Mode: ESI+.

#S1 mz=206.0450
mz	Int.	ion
178.0501	10000	C9H8NO3+ loss of CO
160.0383	3113
179.0531	1836
132.0437	1759	C8H6NO+ loss of C2H2O3
150.0565	962
146.9964	382
157.0177	334
Interpretation: Likely xanthurenic acid, O=C(O)c1cc(O)c2cccc(O)c2n1 (C10H7NO4, [M+H]+). Likely class: Quinolines and derivatives. A better scan would help confirm this. RT = 57 s.
Structure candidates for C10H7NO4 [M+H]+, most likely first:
- 70% xanthurenic acid, O=C(O)c1cc(O)c2cccc(O)c2n1
- 30% something else

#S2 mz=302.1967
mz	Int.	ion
102.0911	10000	C5H12NO+
123.1169	3945	C9H15+ loss of C6H13NO5
302.1983	2332	C15H28NO5+ (precursor)
84.0798	1078
81.0706	1060	C6H9+
103.0928	991
203.0211	698
184.1692	642	C11H22NO+ loss of C4H6O4
233.0683	573
133.1008	536	C10H13+ loss of C5H15NO5
123.0850	493
128.1091	486
157.0246	486
Interpretation: Tentatively CC1(C)CC(OC(=O)CCC(=O)O)CC(C)(C)N1CCO (C15H27NO5, [M+H]+). RT = 58 s.
Structure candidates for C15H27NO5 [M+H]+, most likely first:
- 65% CC1(C)CC(OC(=O)CCC(=O)O)CC(C)(C)N1CCO
- 5% CC1(C)CC(O)CC(C)(C)N1CCOC(=O)CCC(=O)O
- 4% CCON1C(C)(C)CC(OC(=O)CCC(=O)O)CC1(C)C
- 3% CC(O)N1C(C)(C)CC(OC(=O)CCC(=O)O)CC1(C)C
- 23% something else

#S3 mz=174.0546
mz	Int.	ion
128.0493	10000	C9H6N+ loss of CH2O2
146.0598	7041	C9H8NO+ loss of CO
129.0523	1836
90.9035	908
156.9612	442
84.9614	373
120.0544	246
92.9038	239
147.0636	220
122.9483	208
Interpretation: Tentatively 2-quinolinecarboxylic acid, O=C(O)c1ccc2ccccc2n1 (C10H7NO2, [M+H]+). RT = 86 s.
Structure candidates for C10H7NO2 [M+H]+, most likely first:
- 64% 2-quinolinecarboxylic acid, O=C(O)c1ccc2ccccc2n1
- 36% something else

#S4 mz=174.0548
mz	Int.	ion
128.0492	10000	C9H6N+ loss of CH2O2
146.0601	4456	C9H8NO+ loss of CO
129.0519	1694
147.0633	536
101.0391	203
Interpretation: Tentatively 2-quinolinecarboxylic acid, O=C(O)c1ccc2ccccc2n1 (C10H7NO2, [M+H]+). RT = 87 s.
Structure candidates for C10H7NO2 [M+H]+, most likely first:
- 64% 2-quinolinecarboxylic acid, O=C(O)c1ccc2ccccc2n1
- 36% something else

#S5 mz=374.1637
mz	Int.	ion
374.1634	10000	C17H28NO6S+ (precursor)
356.1541	3599	C17H26NO5S+ loss of H2O
328.1596	1571	C16H26NO4S+ loss of CH2O2
175.0570	1006	C11H11S+ loss of C6H17NO6
169.0843	791
357.1549	618
329.1616	607
123.0811	595	C8H11O+
154.0900	580
206.0844	543	C8H16NO3S+ loss of C9H12O3
193.0658	486	C14H9O+ loss of C3H19NO5S
112.0759	467	C6H10NO+
151.0766	452
133.0640	426	C9H9O+
338.1378	403
329.9666	320
111.0677	316
207.0891	301
Interpretation: Likely formula C17H27NO6S ([M+H]+, ion C17H28NO6S+). RT = 145 s

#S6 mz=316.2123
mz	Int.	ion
102.0917	10000	C5H12NO+
123.1166	4719	C9H15+ loss of C7H15NO5
316.2120	2290	C16H30NO5+ (precursor)
115.0396	1310	C5H7O3+
128.1090	1029
251.0002	900
149.0609	792
84.0825	770
159.1140	625
81.0678	598
207.0839	528
Interpretation: Likely formula C16H29NO5 ([M+H]+, ion C16H30NO5+). Likely class: Fatty Acyls. RT = 155 s.
Structure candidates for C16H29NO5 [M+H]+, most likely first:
- 11% COC(=O)CCC(=O)OCCN1C(C)(C)CC(O)CC1(C)C
- 3% CC1(C)CC(OC(=O)CCCC(=O)O)CC(C)(C)N1CCO (in silico)
- 3% COC(=O)CCC(=O)OC1CC(C)(C)N(CCO)C(C)(C)C1 (in silico)
- 83% something else

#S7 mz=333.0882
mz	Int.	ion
333.0871	10000	C19H13N2O4+ (precursor)
289.0982	9521	C18H13N2O2+ loss of CO2
287.0822	8984	C18H11N2O2+ loss of CH2O2
290.0992	2563
288.0842	2170
259.0885	2148
223.0754	986	C15H11O2+ loss of C4H2N2O2
261.1046	743
203.0724	724
123.0442	654
159.0812	646
269.0873	568
149.0612	560
271.0867	542	C18H11N2O+ loss of CH2O3
258.0809	512
272.0672	482
190.0481	475
273.0663	471	C17H9N2O2+ loss of C2H4O2
Interpretation: Ion formula probably C19H13N2O4+. RT = 178 s.
Structure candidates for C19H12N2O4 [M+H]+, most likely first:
- 46% O=C(O)C1=C2C(O)=Nc3cccc(c32)C2(C1)C(O)=Nc1ccccc12
- 6% O=C(O)c1c2[nH]c3ccc(O)cc3c2cc2[nH]c3ccc(O)cc3c12
- 48% something else

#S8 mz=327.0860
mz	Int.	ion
263.0702	10000	C17H11O3+ loss of CH2O2 + H2O
264.0729	2146
235.0722	1913
253.0867	1660	C16H13O3+ loss of C2H2O3
211.0733	1394
219.0798	1226	C16H11O+ loss of C2H4O5
207.0792	992
179.0825	986
291.0674	914
241.0844	817
265.0859	785	C17H13O3+ loss of CH2O3
281.0819	733	C17H13O4+ loss of CH2O2
137.0211	720
123.0434	662
165.0773	655
254.0911	655
279.0522	642
97.0646	616	C6H9O+
Interpretation: Likely formula C18H14O6 ([M+H]+, ion C18H15O6+). A better scan would help confirm this. RT = 181 s.
Structure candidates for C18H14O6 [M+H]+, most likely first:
- 19% Fluostatin B, CC1C(=O)c2cc(O)c3c(c2C(O)C1O)C(=O)c1cccc(O)c1-3
- 3% Cc1cc(C2CC(O)C(=O)O2)c2c(=O)c3c(O)cccc3oc2c1
- 78% something else

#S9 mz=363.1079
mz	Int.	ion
285.0759	10000	C16H13O5+ loss of C2H6O3
243.0662	7534	C14H11O4+ loss of C4H8O4
286.0805	1595
244.0691	807
215.0711	544	C13H11O3+ loss of C5H8O5
257.0795	536
239.0717	470
267.0665	311
225.0538	307
245.0714	277
345.1003	277
133.1023	235
191.0309	235
281.0855	230
123.0438	213
197.0631	213
287.0833	206
Interpretation: Likely formula C18H18O8 ([M+H]+, ion C18H19O8+). RT = 191 s

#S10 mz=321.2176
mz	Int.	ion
120.0810	10000	C8H10N+
146.0609	8770	C9H8NO+ loss of C9H21NO2
321.2176	7344	C18H29N2O3+ (precursor)
166.0867	3638	C9H12NO2+ loss of C9H17NO
164.0716	2152	C9H10NO2+ loss of C9H19NO
122.0608	1606	C7H8NO+ loss of C11H21NO2
192.0650	1317	C10H10NO3+ loss of C8H19N
147.0626	1060
138.0922	977	C8H12NO+ loss of C10H17NO2
204.1380	919	C13H18NO+ loss of C5H11NO2
149.0574	908
167.0900	887
222.1508	872
137.0571	819
235.1335	803	C14H19O3+ loss of C4H10N2
121.0845	682
93.0680	672
109.0676	620
Interpretation: Ion formula probably C18H29N2O3+. RT = 192 s.
Structure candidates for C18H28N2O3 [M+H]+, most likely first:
- 6% 2-(octylcarbamoylamino)-3-phenylpropanoic acid, CCCCCCCCNC(=O)NC(Cc1ccccc1)C(=O)O
- 4% NCCCCCCCCC(=O)NC(Cc1ccccc1)C(=O)O (in silico)
- 90% something else

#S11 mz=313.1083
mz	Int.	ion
123.0441	10000
267.1007	1392	C17H15O3+ loss of CH2O2
253.0862	1345	C16H13O3+ loss of C2H4O2
124.0479	1290
173.0591	1160	C11H9O2+ loss of C7H8O3
107.0497	1027	C7H7O+
145.0635	984
225.0925	943
211.0736	749
183.0801	670	C13H11O+ loss of C5H6O4
157.0673	610
129.0684	522
191.0818	518
271.0887	481
267.0589	476
247.0721	467
121.0275	462
209.0453	462	C10H9O5+ loss of C8H8
Interpretation: Ion formula probably C18H17O5+. RT = 203 s

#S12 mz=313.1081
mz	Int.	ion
123.0441	10000
173.0571	1405
157.0657	1200	C11H9O+ loss of C7H8O4
107.0501	1031	C7H7O+
159.0449	1031	C10H7O2+ loss of C8H10O3
247.0755	847	C17H11O2+ loss of CH6O3
161.0582	768
124.0485	684
211.0761	674	C14H11O2+ loss of C4H6O3
265.0889	658
267.1049	637
253.0939	542
149.0965	537	C10H13O+ loss of C8H4O4
158.0760	532
225.0789	516
133.0638	490
175.1099	490
297.0766	490	C17H13O5+ loss of CH4
Interpretation: Ion formula probably C18H17O5+. RT = 204 s

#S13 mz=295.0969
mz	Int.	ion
247.0754	10000	C17H11O2+ loss of CH4O2
219.0811	2634	C16H11O+ loss of C2H4O3
248.0803	2544
145.0656	1671	C10H9O+ loss of C8H6O3
107.0475	1469
275.0724	1179
265.0819	1097
276.0779	1075	C18H12O3+•
218.0713	1014
237.0933	847
233.0925	842
191.0845	760
201.0529	699
277.0871	687	C18H13O3+ loss of H2O
199.0735	682
251.1063	613	C17H15O2+ loss of CO2
205.0644	609	C15H9O+ loss of C3H6O3
221.0964	591	C16H13O+ loss of C2H2O3
Interpretation: Ion formula probably C18H15O4+. This ion alone may not settle the call. RT = 208 s

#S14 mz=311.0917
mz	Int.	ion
247.0754	10000	C17H11O2+ loss of CH2O2 + H2O
265.0856	1982	C17H13O3+ loss of CH2O2
248.0785	1952
107.0491	973	C7H7O+
237.0900	903
219.0807	806	C16H11O+ loss of C2H4O4
145.0643	676	C10H9O+ loss of C8H6O4
293.0811	550	C18H13O4+ loss of H2O
121.0301	453
123.0439	416
201.0550	385
147.0438	374
249.0890	322
275.0699	289
191.0865	285
221.0936	266
220.0824	257
119.0478	251
Interpretation: Likely formula C18H14O5 ([M+H]+, ion C18H15O5+). RT = 209 s

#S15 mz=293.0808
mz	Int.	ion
247.0753	10000	C17H11O2+ loss of CH2O2
211.0748	6074	C14H11O2+ loss of C4H2O2
253.0881	3738
277.0855	2690
267.1017	2142
249.0911	1693	C17H13O2+ loss of CO2
248.0816	1571
276.0724	1357
219.0782	1344
293.0815	1222	C18H13O4+ (precursor)
275.0714	1178	C18H11O3+ loss of H2O
265.0877	944
173.0608	856	C11H9O2+ loss of C7H4O2
221.0966	630	C16H13O+ loss of C2O3
266.0927	609
231.0829	582
235.0731	579
145.0639	552
Interpretation: Likely formula C18H12O4 ([M+H]+, ion C18H13O4+). A better scan would help confirm this. RT = 210 s.
Structure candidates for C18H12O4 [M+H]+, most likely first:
- 9% Polyporic acid, O=C1C(O)=C(c2ccccc2)C(=O)C(O)=C1c1ccccc1
- 6% Tanshinol A, Cc1coc2c1C(=O)C(=O)c1c-2ccc2c(CO)cccc12
- 5% O=C1C(O)=CC2=COC(=O)C3C=CC(c4ccccc4)=C1C23
- 3% 2,3-bis(4-hydroxyphenyl)cyclohexa-2,5-diene-1,4-dione, O=C1C=CC(=O)C(c2ccc(O)cc2)=C1c1ccc(O)cc1
- 77% something else

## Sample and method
Organism: Ceratotherium simum simum
Instrument: maXis
Study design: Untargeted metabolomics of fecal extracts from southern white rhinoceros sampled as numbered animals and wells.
This injection: material: feces; method: C18 RP-UHPLC, positive mode, Bruker maXis Impact; extract: methanol
Dataset: SD Zoo - TheWilds - Maxis
